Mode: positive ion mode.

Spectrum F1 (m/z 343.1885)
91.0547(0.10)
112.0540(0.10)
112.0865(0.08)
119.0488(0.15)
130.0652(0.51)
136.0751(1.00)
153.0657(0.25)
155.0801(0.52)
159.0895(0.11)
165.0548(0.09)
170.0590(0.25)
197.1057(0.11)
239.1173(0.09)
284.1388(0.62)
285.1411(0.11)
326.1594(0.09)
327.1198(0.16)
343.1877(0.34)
Small ions: 153.0657 C7H9N2O2+, 136.0751 C8H10NO+, 130.0652 C9H8N+, 112.0865 C5H10N3+. Commonly read as 136.0751 (tyrosine immonium), 130.0652 (indole methylene), though other structures fit. Formula: undetermined. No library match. RT 104 s.

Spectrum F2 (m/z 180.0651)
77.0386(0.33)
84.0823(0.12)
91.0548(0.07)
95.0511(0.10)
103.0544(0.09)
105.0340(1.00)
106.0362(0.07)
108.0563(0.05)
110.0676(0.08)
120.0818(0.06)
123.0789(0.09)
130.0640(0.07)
Ion formula C9H10NO3+; adduct and structure open. A better scan would help confirm this. RT 118 s.
Peak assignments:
- 77.0386 C6H5+ (loss of C3H5NO3)
- 91.0548 C7H7+ (loss of C2H3NO3)
- 103.0544 C8H7+ (loss of CH3NO3)
- 105.0340 C7H5O+ (loss of C2H5NO2)

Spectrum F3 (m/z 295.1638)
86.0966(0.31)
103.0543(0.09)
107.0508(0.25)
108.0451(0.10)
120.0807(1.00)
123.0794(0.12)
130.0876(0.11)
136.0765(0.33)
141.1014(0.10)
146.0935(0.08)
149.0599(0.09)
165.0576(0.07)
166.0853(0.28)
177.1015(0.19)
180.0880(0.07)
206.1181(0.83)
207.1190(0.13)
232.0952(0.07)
Likely formula C15H22N2O4 ([M+H]+, ion C15H23N2O4+). RT 126 s.
Peak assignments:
- 86.0966 C5H12N+
- 103.0543 C8H7+ (loss of C7H16N2O4)
- 108.0451 C6H6NO+ (loss of C9H17NO3)
- 120.0807 C8H10N+ (loss of C7H13NO4)
- 123.0794 C8H11O+ (loss of C7H12N2O3)
- 141.1014 C7H13N2O+ (loss of C8H10O3)
- 149.0599 C9H9O2+ (loss of C6H14N2O2)
- 166.0853 C9H12NO2+ (loss of C6H11NO2)
- 177.1015 C10H13N2O+ (loss of C5H10O3)
Possible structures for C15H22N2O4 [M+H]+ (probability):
- 2-(6-aminohexanoylamino)-3-(4-hydroxyphenyl)propanoic acid, NCCCCCC(=O)NC(Cc1ccc(O)cc1)C(=O)O 0.05
- H-Leu-Tyr-OH, CC(C)CC(N)C(=O)NC(Cc1ccc(O)cc1)C(=O)O 0.05
- none of these 0.90

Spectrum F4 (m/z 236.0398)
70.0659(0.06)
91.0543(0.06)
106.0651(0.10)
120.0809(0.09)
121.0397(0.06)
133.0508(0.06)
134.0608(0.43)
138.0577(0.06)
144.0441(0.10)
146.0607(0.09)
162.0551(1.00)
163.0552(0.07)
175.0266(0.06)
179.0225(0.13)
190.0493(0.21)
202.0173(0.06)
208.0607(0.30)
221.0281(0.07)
Small ions: 133.0508 C6H5N4+. Formula: undetermined. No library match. RT 137 s.

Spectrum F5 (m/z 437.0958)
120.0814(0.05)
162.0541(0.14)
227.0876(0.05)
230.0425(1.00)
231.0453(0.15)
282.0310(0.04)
Ion formula probably C20H18N2NaO8+. RT 139 s.
Peak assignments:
- 120.0814 C8H10N+
- 162.0541 C9H8NO2+
- 230.0425 C10H9NNaO4+

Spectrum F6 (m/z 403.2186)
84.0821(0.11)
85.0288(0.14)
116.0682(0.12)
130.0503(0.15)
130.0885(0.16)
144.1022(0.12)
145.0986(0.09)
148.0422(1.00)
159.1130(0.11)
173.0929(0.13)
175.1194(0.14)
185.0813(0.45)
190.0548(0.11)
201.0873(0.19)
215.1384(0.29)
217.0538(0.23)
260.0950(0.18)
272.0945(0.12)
Ion formula C17H31N4O7+; adduct and structure open. A better scan would help confirm this. RT 142 s.

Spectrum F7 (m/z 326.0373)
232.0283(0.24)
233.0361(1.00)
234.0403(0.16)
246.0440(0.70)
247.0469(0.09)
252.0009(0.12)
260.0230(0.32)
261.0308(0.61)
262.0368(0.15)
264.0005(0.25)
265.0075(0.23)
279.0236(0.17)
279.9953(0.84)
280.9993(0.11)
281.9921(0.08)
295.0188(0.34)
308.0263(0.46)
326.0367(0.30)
Likely Urothion, CSc1c(C(O)CO)sc2nc3nc(N)[nH]c(=O)c3nc12 (C11H11N5O3S2, [M+H]+). RT 148 s.
Peak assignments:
- 232.0283 C9H6N5OS+ (loss of C2H6O2S)
- 233.0361 C9H7N5OS+•
- 246.0440 C10H8N5OS+ (loss of CH4O2S)
- 252.0009 C8H6N5OS2+ (loss of C3H6O2)
- 260.0230 C10H6N5O2S+ (loss of CH6OS)
- 261.0308 C10H7N5O2S+•
- 264.0005 C9H6N5OS2+ (loss of C2H6O2)
- 265.0075 C9H7N5OS2+•
- 279.0236 C10H9N5OS2+•
- 279.9953 C9H6N5O2S2+ (loss of C2H6O)
- 295.0188 C10H9N5O2S2+•
- 308.0263 C11H10N5O2S2+ (loss of H2O)
- 326.0367 C11H12N5O3S2+ (precursor)
Possible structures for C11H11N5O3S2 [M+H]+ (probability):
- Urothion, CSc1c(C(O)CO)sc2nc3nc(N)[nH]c(=O)c3nc12 0.79
- none of these 0.21

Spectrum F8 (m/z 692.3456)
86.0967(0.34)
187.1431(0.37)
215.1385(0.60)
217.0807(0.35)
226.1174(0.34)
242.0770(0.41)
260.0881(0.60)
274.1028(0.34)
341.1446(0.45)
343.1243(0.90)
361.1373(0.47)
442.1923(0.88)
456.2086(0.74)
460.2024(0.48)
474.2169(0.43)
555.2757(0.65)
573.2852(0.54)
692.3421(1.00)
Small ions: 86.0967 C5H12N+. Commonly read as 86.0967 (leucine or isoleucine immonium), though other structures fit. Formula: undetermined. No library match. RT 150 s.

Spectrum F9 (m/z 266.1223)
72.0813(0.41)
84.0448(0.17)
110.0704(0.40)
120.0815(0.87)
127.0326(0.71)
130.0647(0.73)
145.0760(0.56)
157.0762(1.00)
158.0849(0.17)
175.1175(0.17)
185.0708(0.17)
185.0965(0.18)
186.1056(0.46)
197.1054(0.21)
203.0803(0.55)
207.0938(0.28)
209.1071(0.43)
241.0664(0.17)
Small ions: 130.0647 C9H8N+, 84.0448 C4H6NO+. Commonly read as 130.0647 (indole methylene), 84.0448 (glutamate or glutamine fragment), though other structures fit. Formula: undetermined. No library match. RT 152 s.

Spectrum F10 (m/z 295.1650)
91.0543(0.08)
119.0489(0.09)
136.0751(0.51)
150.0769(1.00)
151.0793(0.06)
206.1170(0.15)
Ion formula C15H23N2O4+; adduct and structure open. RT 156 s.

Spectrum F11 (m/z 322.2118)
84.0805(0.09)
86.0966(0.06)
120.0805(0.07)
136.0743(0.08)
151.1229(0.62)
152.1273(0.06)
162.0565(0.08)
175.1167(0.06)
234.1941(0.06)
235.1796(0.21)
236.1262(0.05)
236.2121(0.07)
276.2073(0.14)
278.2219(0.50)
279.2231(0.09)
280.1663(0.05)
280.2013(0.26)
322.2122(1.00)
Ion formula probably C17H28N3O3+. A better scan would help confirm this. RT 157 s.
Peak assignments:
- 84.0805 C5H10N+
- 86.0966 C5H12N+
- 120.0805 C8H10N+
- 151.1229 C9H15N2+ (loss of C8H13NO3)
- 235.1796 C14H23N2O+ (loss of C3H5NO2)
- 236.2121 C14H26N3+ (loss of C3H2O3)
- 276.2073 C16H26N3O+ (loss of CH2O2)
- 278.2219 C16H28N3O+ (loss of CO2)
- 280.2013 C15H26N3O2+ (loss of C2H2O)
- 322.2122 C17H28N3O3+ (precursor)

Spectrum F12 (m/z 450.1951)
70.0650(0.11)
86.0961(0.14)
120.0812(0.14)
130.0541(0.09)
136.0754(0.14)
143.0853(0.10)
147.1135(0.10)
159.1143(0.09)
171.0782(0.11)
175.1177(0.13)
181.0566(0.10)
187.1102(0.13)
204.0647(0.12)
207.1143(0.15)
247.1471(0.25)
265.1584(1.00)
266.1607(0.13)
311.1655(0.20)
Ion formula probably C23H32NO6S+. This ion alone may not settle the call. RT 161 s.
Peak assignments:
- 70.0650 C4H8N+
- 86.0961 C5H12N+
- 120.0812 C8H10N+
- 136.0754 C8H10NO+
- 143.0853 C11H11+
- 204.0647 C11H10NO3+
- 247.1471 C19H19+
- 265.1584 C19H21O+ (loss of C4H11NO5S)

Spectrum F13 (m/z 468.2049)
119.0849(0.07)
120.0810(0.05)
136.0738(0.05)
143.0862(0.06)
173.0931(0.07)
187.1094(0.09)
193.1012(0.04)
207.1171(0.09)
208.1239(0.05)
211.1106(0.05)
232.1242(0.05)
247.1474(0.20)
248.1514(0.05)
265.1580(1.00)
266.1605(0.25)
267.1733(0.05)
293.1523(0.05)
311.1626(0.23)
Ion formula probably C23H34NO7S+. RT 161 s.
Peak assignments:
- 119.0849 C9H11+
- 120.0810 C8H10N+
- 143.0862 C11H11+
- 193.1012 C15H13+
- 207.1171 C16H15+
- 211.1106 C15H15O+
- 247.1474 C19H19+
- 265.1580 C19H21O+
- 267.1733 C19H23O+
- 293.1523 C20H21O2+ (loss of C3H13NO5S)
- 311.1626 C20H23O3+ (loss of C3H11NO4S)

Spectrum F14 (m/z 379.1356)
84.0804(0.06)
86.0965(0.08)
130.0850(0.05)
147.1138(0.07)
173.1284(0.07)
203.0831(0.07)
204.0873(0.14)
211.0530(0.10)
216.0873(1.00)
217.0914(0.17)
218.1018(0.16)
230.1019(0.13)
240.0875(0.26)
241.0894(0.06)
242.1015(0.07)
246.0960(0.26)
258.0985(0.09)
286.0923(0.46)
Likely formula C15H18N6O6 ([M+H]+, ion C15H19N6O6+). RT 162 s.
Peak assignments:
- 84.0804 C5H10N+
- 86.0965 C5H12N+
- 130.0850 C6H12NO2+
- 204.0873 C9H10N5O+ (loss of C6H9NO5)
- 216.0873 C10H10N5O+ (loss of C5H9NO5)
- 218.1018 C9H16NO5+ (loss of C6H3N5O)
- 230.1019 C10H16NO5+ (loss of C5H3N5O)
- 240.0875 C12H10N5O+ (loss of C3H9NO5)
- 242.1015 C11H16NO5+ (loss of C4H3N5O)
- 246.0960 C10H16NO6+ (loss of C5H3N5)
- 258.0985 C12H12N5O2+ (loss of C3H7NO4)
- 286.0923 C13H12N5O3+ (loss of C2H7NO3)
Possible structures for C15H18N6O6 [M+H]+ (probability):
- COC(=O)NC(C(=O)O)C(O)Cc1c(C)nc2n(C)c3nc[nH]c3c(=O)n12 (in silico) 0.22
- none of these 0.78

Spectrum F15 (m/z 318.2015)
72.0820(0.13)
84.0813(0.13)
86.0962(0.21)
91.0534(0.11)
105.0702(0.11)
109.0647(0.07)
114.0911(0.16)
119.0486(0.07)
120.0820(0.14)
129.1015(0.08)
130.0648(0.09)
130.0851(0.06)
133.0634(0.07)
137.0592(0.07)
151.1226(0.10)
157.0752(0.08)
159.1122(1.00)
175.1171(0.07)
Likely formula C14H27N3O5 ([M+H]+, ion C14H28N3O5+). A better scan would help confirm this. RT 162 s.
Peak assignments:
- 84.0813 C5H10N+
- 86.0962 C5H12N+
- 91.0534 C7H7+
- 105.0702 C8H9+
- 109.0647 C7H9O+
- 114.0911 C6H12NO+
- 119.0486 C8H7O+ (loss of C6H21N3O4)
- 129.1015 C6H13N2O+ (loss of C8H15NO4)
- 130.0648 C9H8N+ (loss of C5H20N2O5)
- 130.0851 C6H12NO2+ (loss of C8H16N2O3)
- 137.0592 C8H9O2+ (loss of C6H19N3O3)
- 151.1226 C9H15N2+ (loss of C5H13NO5)
- 157.0752 C10H9N2+ (loss of C4H19NO5)
- 159.1122 C7H15N2O2+ (loss of C7H13NO3)
Possible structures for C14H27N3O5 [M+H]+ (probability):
- Ser-Val-Leu, CC(C)CC(NC(=O)C(NC(=O)C(N)CO)C(C)C)C(=O)O 0.07
- Ser-Val-Ile, CCC(C)C(NC(=O)C(NC(=O)C(N)CO)C(C)C)C(=O)O 0.05
- none of these 0.88

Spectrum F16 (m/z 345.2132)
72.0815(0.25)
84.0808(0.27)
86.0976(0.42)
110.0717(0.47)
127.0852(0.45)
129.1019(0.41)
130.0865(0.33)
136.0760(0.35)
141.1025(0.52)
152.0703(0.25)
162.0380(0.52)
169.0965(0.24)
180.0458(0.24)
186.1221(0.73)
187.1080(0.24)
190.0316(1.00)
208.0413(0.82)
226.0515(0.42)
Ion formula C15H29N4O5+; adduct and structure open. A better scan would help confirm this. RT 163 s.

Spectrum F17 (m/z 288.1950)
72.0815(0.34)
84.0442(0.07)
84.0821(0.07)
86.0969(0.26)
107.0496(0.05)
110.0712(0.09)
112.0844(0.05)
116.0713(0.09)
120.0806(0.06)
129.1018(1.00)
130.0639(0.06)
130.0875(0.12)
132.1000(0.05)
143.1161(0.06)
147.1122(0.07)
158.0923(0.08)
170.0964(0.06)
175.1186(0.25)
Small ions: 170.0964 C12H12N+, 120.0806 C8H10N+, 110.0712 C5H8N3+, 84.0442 C4H6NO+. Formula: undetermined. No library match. RT 164 s.

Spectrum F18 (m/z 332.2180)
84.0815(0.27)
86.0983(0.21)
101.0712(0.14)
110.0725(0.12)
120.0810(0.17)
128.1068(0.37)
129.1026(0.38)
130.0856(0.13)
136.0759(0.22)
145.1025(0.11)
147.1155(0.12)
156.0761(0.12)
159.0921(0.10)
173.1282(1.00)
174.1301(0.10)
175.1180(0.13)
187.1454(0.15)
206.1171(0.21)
Likely formula C15H29N3O5 ([M+H]+, ion C15H30N3O5+). RT 165 s.
Peak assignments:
- 84.0815 C5H10N+
- 101.0712 C4H9N2O+
- 120.0810 C8H10N+
- 128.1068 C7H14NO+
- 129.1026 C6H13N2O+
- 130.0856 C6H12NO2+
- 136.0759 C8H10NO+ (loss of C7H20N2O4)
- 147.1155 C11H15+ (loss of C4H15N3O5)
- 156.0761 C6H10N3O2+ (loss of C9H20O3)
- 159.0921 C10H11N2+ (loss of C5H19NO5)
- 173.1282 C8H17N2O2+ (loss of C7H13NO3)
- 206.1171 C12H16NO2+ (loss of C3H14N2O3)
Possible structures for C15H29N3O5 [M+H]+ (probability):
- Thr-Val-Ile, CCC(C)C(NC(=O)C(NC(=O)C(N)C(C)O)C(C)C)C(=O)O 0.19
- Thr-Val-Leu, CC(C)CC(NC(=O)C(NC(=O)C(N)C(C)O)C(C)C)C(=O)O 0.17
- none of these 0.64

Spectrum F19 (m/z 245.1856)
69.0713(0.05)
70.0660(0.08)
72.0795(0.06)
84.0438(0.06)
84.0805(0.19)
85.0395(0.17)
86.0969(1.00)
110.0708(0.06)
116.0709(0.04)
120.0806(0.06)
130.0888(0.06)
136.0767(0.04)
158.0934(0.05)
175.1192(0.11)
Likely formula C12H24N2O3 ([M+H]+, ion C12H25N2O3+). Class: Carboxylic acids and derivatives. RT 165 s.
Peak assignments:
- 84.0438 C4H6NO+ (loss of C8H19NO2)
- 84.0805 C5H10N+ (loss of C7H15NO3)
- 85.0395 C3H5N2O+ (loss of C9H20O2)
- 86.0969 C5H12N+ (loss of C7H13NO3)
- 116.0709 C5H10NO2+ (loss of C7H15NO)
- 120.0806 C8H10N+ (loss of C4H15NO3)

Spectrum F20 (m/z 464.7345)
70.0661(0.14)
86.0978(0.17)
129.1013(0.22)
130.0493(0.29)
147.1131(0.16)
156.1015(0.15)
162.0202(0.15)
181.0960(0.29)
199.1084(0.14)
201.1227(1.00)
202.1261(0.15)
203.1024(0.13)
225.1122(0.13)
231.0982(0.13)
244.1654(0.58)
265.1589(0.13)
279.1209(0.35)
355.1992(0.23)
Small ions: 156.1015 C8H14NO2+, 147.1131 C6H15N2O2+, 130.0493 C5H8NO3+. Formula: undetermined. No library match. RT 167 s.

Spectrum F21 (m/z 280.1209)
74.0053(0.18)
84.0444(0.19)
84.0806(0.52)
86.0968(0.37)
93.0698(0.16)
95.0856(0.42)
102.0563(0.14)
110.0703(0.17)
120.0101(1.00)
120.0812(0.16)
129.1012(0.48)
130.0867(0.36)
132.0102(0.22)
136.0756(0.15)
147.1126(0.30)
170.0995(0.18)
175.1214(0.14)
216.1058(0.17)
Likely formula C11H21NO5S ([M+H]+, ion C11H22NO5S+). A better scan would help confirm this. RT 170 s.
Peak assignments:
- 74.0053 C2H4NS+
- 84.0444 C4H6NO+ (loss of C7H16O4S)
- 84.0806 C5H10N+ (loss of C6H12O5S)
- 86.0968 C5H12N+ (loss of C6H10O5S)
- 93.0698 C7H9+ (loss of C4H13NO5S)
- 95.0856 C7H11+ (loss of C4H11NO5S)
- 120.0812 C8H10N+ (loss of C3H12O5S)
- 130.0867 C6H12NO2+ (loss of C5H10O3S)
- 132.0102 C4H6NO2S+ (loss of C7H16O3)
- 136.0756 C8H10NO+ (loss of C3H12O4S)
- 170.0995 C9H16NS+ (loss of C2H6O5)
Possible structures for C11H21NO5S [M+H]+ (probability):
- CCCCCC(O)C(SCC(N)C(=O)O)C(=O)O (in silico) 0.17
- none of these 0.83

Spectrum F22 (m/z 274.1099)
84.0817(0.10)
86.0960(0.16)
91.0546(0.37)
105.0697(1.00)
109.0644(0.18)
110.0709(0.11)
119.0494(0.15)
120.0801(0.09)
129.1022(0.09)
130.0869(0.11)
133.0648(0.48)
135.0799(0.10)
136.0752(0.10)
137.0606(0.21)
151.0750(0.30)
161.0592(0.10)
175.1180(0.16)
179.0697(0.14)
Small ions: 136.0752 C8H10NO+, 135.0799 C9H11O+, 120.0801 C8H10N+, 110.0709 C5H8N3+, 109.0644 C7H9O+, 105.0697 C8H9+, 91.0546 C7H7+, 86.0960 C5H12N+. Commonly read as 91.0546 (benzyl or tropylium), though other structures fit. Formula candidates: C12H20NO4S+, score 0.27. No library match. RT 176 s.

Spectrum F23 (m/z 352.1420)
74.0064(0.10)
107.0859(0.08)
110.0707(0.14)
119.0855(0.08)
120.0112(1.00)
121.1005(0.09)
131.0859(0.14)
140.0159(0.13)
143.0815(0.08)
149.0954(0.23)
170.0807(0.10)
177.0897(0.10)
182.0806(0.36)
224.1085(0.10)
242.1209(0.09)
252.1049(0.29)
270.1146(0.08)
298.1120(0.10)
Likely formula C14H25NO7S ([M+H]+, ion C14H26NO7S+). RT 177 s.
Peak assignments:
- 74.0064 C2H4NS+
- 107.0859 C8H11+
- 119.0855 C9H11+
- 120.0112 C3H6NO2S+
- 121.1005 C9H13+
- 131.0859 C10H11+
- 140.0159 C6H6NOS+
- 149.0954 C10H13O+
- 170.0807 C8H12NO3+ (loss of C6H14O4S)
- 177.0897 C11H13O2+ (loss of C3H13NO5S)
- 182.0806 C9H12NO3+ (loss of C5H14O4S)
- 242.1209 C12H20NO2S+ (loss of C2H6O5)
- 252.1049 C13H18NO2S+ (loss of CH8O5)
- 270.1146 C13H20NO3S+ (loss of CH6O4)

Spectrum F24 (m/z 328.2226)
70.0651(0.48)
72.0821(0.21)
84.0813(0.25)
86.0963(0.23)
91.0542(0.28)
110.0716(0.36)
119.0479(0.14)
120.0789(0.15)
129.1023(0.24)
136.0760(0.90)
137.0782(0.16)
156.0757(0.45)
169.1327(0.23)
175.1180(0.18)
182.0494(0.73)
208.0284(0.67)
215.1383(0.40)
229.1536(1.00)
Ion formula probably C16H30N3O4+. RT 181 s.
Peak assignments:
- 70.0651 C4H8N+
- 84.0813 C5H10N+
- 86.0963 C5H12N+
- 91.0542 C7H7+
- 110.0716 C5H8N3+
- 119.0479 C6H5N3+•
- 129.1023 C6H13N2O+ (loss of C10H17NO3)
- 136.0760 C8H10NO+ (loss of C8H20N2O3)
- 156.0757 C6H10N3O2+ (loss of C10H20O2)
- 169.1327 C9H17N2O+ (loss of C7H13NO3)
- 215.1383 C10H19N2O3+ (loss of C6H11NO)
- 229.1536 C11H21N2O3+ (loss of C5H9NO)
Possible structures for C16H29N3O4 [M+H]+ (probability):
- Diprotin B, CC(C)CC(NC(=O)C1CCCN1C(=O)C(N)C(C)C)C(=O)O 0.20
- CCC(C)C(NC(=O)C1CCCN1C(=O)C(N)C(C)C)C(=O)O 0.08
- none of these 0.72

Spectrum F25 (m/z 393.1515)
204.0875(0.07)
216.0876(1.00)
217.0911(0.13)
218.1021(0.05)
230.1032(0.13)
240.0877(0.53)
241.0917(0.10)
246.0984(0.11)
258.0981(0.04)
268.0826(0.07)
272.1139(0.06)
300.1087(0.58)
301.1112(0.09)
[M+H]+ of C16H20N6O6; best candidate, uncertain: COC(=O)NC(C(=O)OC)C(O)Cc1c(C)nc2n(C)c3nc[nH]c3c(=O)n12. RT 182 s.
Peak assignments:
- 204.0875 C9H10N5O+ (loss of C7H11NO5)
- 216.0876 C10H10N5O+ (loss of C6H11NO5)
- 218.1021 C9H16NO5+ (loss of C7H5N5O)
- 230.1032 C11H12N5O+ (loss of C5H9NO5)
- 240.0877 C12H10N5O+ (loss of C4H11NO5)
- 246.0984 C11H12N5O2+ (loss of C5H9NO4)
- 258.0981 C12H12N5O2+ (loss of C4H9NO4)
- 268.0826 C13H10N5O2+ (loss of C3H11NO4)
- 272.1139 C13H14N5O2+ (loss of C3H7NO4)
- 300.1087 C14H14N5O3+ (loss of C2H7NO3)
Possible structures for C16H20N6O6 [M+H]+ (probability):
- COC(=O)NC(C(=O)OC)C(O)Cc1c(C)nc2n(C)c3nc[nH]c3c(=O)n12 0.66
- COC(=O)NC(CC(O)c1c(C)nc2n(C)c3nc[nH]c3c(=O)n12)C(=O)OC (in silico) 0.03
- none of these 0.31

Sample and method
Organism or sample type: Mus musculus
Acquired on: maXis
Study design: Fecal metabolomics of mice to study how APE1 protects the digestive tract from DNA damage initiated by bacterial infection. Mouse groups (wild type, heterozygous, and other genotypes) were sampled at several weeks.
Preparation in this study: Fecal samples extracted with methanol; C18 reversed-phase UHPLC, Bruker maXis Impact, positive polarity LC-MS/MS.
Sample metadata: material: feces; extract: methanol; method: C18 RP-UHPLC, positive mode, maXis Impact
Dataset: SEED Mouse Fecal
Keywords: mouse, fecal, SEED
